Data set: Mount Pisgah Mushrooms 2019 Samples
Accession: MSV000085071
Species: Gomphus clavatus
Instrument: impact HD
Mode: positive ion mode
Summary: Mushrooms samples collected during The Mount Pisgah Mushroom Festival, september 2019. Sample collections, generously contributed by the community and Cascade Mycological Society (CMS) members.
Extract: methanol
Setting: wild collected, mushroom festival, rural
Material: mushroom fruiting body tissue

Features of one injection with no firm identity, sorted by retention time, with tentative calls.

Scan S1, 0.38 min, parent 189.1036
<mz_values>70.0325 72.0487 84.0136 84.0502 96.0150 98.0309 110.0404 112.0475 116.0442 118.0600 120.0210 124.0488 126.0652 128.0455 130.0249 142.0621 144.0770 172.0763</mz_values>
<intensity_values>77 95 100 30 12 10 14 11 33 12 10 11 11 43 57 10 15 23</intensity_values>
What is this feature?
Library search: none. No formula scored well. Neutral losses: NH3 to 172.0763.

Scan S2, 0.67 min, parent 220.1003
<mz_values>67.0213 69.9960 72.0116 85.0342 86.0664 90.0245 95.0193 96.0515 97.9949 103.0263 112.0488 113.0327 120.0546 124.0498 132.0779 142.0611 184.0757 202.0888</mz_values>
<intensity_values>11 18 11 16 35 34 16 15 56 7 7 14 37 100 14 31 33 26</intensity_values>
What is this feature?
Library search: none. No formula scored well. Neutral losses: H2O to 202.0888.

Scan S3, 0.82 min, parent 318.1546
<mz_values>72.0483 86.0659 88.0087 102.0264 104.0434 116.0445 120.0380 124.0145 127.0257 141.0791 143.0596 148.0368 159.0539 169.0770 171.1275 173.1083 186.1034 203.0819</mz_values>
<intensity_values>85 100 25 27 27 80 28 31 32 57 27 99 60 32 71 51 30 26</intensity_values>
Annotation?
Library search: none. No formula scored well. By mass alone: 143.0596 C9H7N2+.
